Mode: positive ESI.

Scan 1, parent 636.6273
msms = {352.3916: (999, "C24H50N+"), 281.2462: (934, "C18H33O2+"), 324.3601: (655, "C22H46N+"), 337.3087: (378, "C22H41O2+"), 95.0852: (374, "C7H11+"), 296.3302: (364, "C20H42N+"), 618.6031: 306, 97.1006: (288, "C7H13+"), 618.7072: 247, 123.1161: (227, "C9H15+"), 264.2674: (200, "C18H34N+"), 109.1010: (194, "C8H13+"), 250.2520: (185, "C17H32N+"), 111.1168: (174, "C8H15+"), 328.3552: (169, "C21H46NO+"), 380.3868: (168, "C25H50NO+"), 310.3078: (157, "C20H40NO+"), 356.3870: (151, "C23H50NO+"), 309.2781: (147, "C20H37O2+"), 300.3254: (144, "C19H42NO+"), 310.3463: (125, "C21H44N+"), 284.2937: (116, "C18H38NO+"), 338.3754: (104, "C23H48N+"), 121.1007: (102, "C9H13+"), 267.2675: (98, "C18H35O+"), 370.3623: 94, 257.1191: 88, 268.2649: 88, 296.2944: (85, "C19H38NO+"), 298.3072: 84, 245.1159: 84, 165.1620: 82, 366.3689: 80, 137.1322: (73, "C10H17+"), 313.3195: 69, 488.8279: 67}
Annotation: Probably Cer 41:1;O2, C41H81NO3, as [M+H]+. tR 64.5 min.

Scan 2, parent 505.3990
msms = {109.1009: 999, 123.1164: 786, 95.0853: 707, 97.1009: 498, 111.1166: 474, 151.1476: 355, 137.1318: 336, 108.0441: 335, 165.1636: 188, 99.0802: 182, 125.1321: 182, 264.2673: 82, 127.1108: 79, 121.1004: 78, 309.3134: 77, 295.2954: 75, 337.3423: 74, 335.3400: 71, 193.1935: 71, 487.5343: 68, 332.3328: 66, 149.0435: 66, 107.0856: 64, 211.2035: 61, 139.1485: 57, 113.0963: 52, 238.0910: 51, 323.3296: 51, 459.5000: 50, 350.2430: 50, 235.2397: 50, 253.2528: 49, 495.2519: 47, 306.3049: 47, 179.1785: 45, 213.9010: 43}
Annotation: Formula candidates: C30H53N2O4+ (92% of fragment height). Top candidate: [M+H]+ of C30H52N2O4. If C30H53N2O4+: peaks explained: 335.3400 C22H43N2+, 323.3296 C22H43O+, 309.3134 C21H41O+, 264.2673 C18H34N+, 253.2528 C17H33O+, 235.2397 C17H31+, 211.2035 C14H27O+, 193.1935 C14H25+, 179.1785 C13H23+, 165.1636 C12H21+, 151.1476 C11H19+, 139.1485 C10H19+, 137.1318 C10H17+, 127.1108 C8H15O+, 125.1321 C9H17+, 123.1164 C9H15+, 121.1004 C9H13+, 113.0963 C7H13O+, 111.1166 C8H15+, 109.1009 C8H13+, 108.0441 C6H6NO+, 107.0856 C8H11+, 99.0802 C6H11O+, 97.1009 C7H13+, 95.0853 C7H11+. tR 64.6 min.

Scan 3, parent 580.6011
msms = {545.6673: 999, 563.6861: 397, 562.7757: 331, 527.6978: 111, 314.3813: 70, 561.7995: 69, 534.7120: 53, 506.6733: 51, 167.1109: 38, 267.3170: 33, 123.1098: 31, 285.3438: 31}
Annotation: Best ion formula, uncertain: C38H78NO2+. A better scan would help confirm this. Some main peaks are unassigned, so the spectrum may be mixed. tR 64.0 min.

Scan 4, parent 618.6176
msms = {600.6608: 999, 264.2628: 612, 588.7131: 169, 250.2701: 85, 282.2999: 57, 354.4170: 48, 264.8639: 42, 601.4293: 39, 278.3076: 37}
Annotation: Composition C41H80NO2+; not identified further. A better scan would help confirm this. Some main peaks are unassigned, so the spectrum may be mixed. tR 64.5 min.

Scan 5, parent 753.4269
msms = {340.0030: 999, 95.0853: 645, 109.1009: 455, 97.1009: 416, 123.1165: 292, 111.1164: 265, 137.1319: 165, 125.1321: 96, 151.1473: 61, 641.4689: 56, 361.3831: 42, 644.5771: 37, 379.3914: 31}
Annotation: Small ions: 151.1473 C11H19+, 137.1319 C10H17+, 125.1321 C9H17+, 123.1165 C9H15+, 111.1164 C8H15+, 109.1009 C8H13+, 97.1009 C7H13+, 95.0853 C7H11+. tR 63.8 min.

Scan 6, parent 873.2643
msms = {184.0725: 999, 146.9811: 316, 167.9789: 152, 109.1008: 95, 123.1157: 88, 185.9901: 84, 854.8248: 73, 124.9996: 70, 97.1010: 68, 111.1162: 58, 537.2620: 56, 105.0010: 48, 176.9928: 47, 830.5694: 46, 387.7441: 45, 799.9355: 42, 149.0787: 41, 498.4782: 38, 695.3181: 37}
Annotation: Small ions: 111.1162 C8H15+, 109.1008 C8H13+, 97.1010 C7H13+. tR 64.6 min.

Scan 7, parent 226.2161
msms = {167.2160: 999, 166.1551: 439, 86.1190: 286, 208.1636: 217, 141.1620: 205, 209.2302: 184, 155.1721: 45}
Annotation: Best ion formula, uncertain: C14H28NO+. A better scan would help confirm this. Some main peaks are unassigned, so the spectrum may be mixed. tR 64.3 min.

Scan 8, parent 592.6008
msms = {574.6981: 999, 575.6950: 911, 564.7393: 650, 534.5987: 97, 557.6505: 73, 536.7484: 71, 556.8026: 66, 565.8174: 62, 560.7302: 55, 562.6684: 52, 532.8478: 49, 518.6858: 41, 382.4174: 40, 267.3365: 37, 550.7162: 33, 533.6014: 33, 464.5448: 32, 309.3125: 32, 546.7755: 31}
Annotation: Composition C39H78NO2+; not identified further. A better scan would help confirm this. tR 64.2 min.

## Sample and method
Source: Homo sapiens
MS platform: LTQ Orbitrap Velos
Preparation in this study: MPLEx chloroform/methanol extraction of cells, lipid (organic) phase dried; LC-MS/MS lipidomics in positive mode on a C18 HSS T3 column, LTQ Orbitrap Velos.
Time: 12 h
Treatment: icMERS-CoV infection
Method: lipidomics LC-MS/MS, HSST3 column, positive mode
Material: primary lung fibroblasts
Data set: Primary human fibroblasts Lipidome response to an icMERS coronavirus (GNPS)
